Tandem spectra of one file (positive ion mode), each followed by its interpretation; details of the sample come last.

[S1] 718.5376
577.523 = 100 = C37H69O4+ / 184.073 = 39 = C5H15NO4P+
Ion formula probably C39H77NO8P+. Class: Glycerophospholipids. Confidence 0.81. Elutes at 6.7 min.

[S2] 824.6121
824.614 = 100 = C47H87NO8P+ (precursor) / 814.641 = 2 / 765.488 = 6 / 198.087 = 2 / 186.080 = 2 /
185.076 = 1 / 184.073 = 18 = C5H15NO4P+
Ion formula probably C47H87NO8P+. Class: Glycerophospholipids. This scan alone may not settle the call. Confidence 0.86. Elutes at 6.8 min.

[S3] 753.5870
753.586 = 100 = C41H83N2NaO6P+ (precursor) / 694.514 = 30 = C38H74NNaO6P+ (loss of C3H9N) / 570.521 = 20 / 478.328 = 2 / 184.073 = 3
Likely the lipid SM 36:1;O2 (C41H83N2O6P, [M+Na]+). Confidence 0.90. Elutes at 6.5 min.

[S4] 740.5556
599.503 = 100 = C39H67O4+ / 313.274 = 12 = C19H37O3+
Ion formula probably C42H79NO7P+. This scan alone may not settle the call. Confidence 0.74. Elutes at 6.3 min.

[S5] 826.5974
826.597 = 59 = C46H85NO9P+ (precursor) / 782.569 = 100 = C44H81NO8P+ (loss of C2H4O) / 526.322 = 7 / 496.336 = 11 / 478.328 = 4 = C24H49NO6P+ /
184.855 = 10 / 184.776 = 5 / 184.075 = 91 = C12H10NO+ / 166.063 = 8 = C5H13NO3P+ / 125.001 = 20
Tentatively the lipid PC 38:4;O (C46H84NO9P, [M+H]+). Confidence 0.70. Elutes at 6.2 min.

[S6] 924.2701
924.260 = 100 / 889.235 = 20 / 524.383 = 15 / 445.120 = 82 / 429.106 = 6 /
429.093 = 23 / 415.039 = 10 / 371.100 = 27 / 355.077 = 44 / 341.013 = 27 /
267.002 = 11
Likely siloxane background ion. Confidence 0.95. Elutes at 6.8 min.

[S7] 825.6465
825.647 = 100 = C47H90N2O7P+ (precursor) / 807.638 = 4 = C47H88N2O6P+ (loss of H2O) / 185.078 = 6 / 184.074 = 29 = C5H15NO4P+
Likely formula C47H89N2O7P ([M+H]+, ion C47H90N2O7P+). Confidence 0.79. Elutes at 6.6 min.

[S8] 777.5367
775.099 = 4 / 759.651 = 8 / 649.435 = 16 / 575.512 = 31 / 575.485 = 7 = C33H67O7+ /
502.342 = 29 / 502.320 = 33 = C25H47N2O6P+• / 478.326 = 49 / 184.073 = 100 = C5H15NO4P+
Likely the lipid PS 34:2 (C40H74NO10P, [M+NH4]+). Confidence 0.76. Elutes at 6.3 min.

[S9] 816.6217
758.570 = 88 = C42H81NO8P+ (loss of C2H6N2) / 504.344 = 4 / 184.073 = 100
Tentatively the lipid SM 39:4;O4 (C44H83N2O8P, [M+NH4]+). Confidence 0.60. Elutes at 6.3 min.

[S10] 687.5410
687.546 = 86 = C38H76N2O6P+ (precursor) / 546.522 = 100 = C36H68NO2+ / 528.520 = 59 / 262.250 = 14 / 184.067 = 6
Likely the lipid PE-Cer 36:2;O2 (C38H75N2O6P, [M+H]+). Confidence 0.71. Elutes at 6.1 min.

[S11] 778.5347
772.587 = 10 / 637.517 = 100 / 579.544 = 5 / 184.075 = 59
Ion formula C44H77NO8P+; adduct and structure open. Elutes at 6.6 min.

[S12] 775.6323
775.633 = 100 = C43H88N2O7P+ (precursor) / 757.638 = 5 / 757.610 = 2 / 634.533 = 13 / 580.535 = 5 /
465.335 = 3 = C24H50O6P+ / 386.285 = 3 / 184.072 = 54 = C5H15NO4P+ / 124.999 = 4
Likely the lipid SM 38:1;O3 (C43H88N2O7P, [M]+). Confidence 0.80. Elutes at 6.3 min.

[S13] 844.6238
844.620 = 100 = C48H88NNaO7P+ (precursor) / 834.597 = 14 / 786.599 = 20 = C48H83O6P+• / 184.073 = 33 / 125.001 = 2
Ion formula probably C48H88NNaO7P+. This scan alone may not settle the call. Confidence 0.72. Elutes at 6.7 min.

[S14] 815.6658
815.659 = 100 = C46H92N2O7P+ (precursor) / 812.978 = 3 / 797.661 = 6 / 757.630 = 3 / 756.496 = 6 /
630.558 = 9 = C37H77NO4P+ / 629.536 = 2 / 451.337 = 4 / 451.320 = 1 = C23H48O6P+ / 184.073 = 31 = C5H15NO4P+ /
124.997 = 1 = C4HN2O3+
Ion formula probably C46H92N2O7P+. Confidence 0.74. Elutes at 6.7 min.

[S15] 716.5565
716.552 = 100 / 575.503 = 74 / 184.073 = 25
Formula candidates: C40H79NO7P+ (score 0.56, explains 87%). Top candidate: [M+H]+ of C40H78NO7P. Assuming C40H79NO7P+: fragment formulas: 575.503 C37H67O4+, 184.073 C5H15NO4P+. Elutes at 6.4 min.

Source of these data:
Source given for the study: Homo sapiens/Rattus norvegicus
Sample: method: QTOF positive mode
Dataset: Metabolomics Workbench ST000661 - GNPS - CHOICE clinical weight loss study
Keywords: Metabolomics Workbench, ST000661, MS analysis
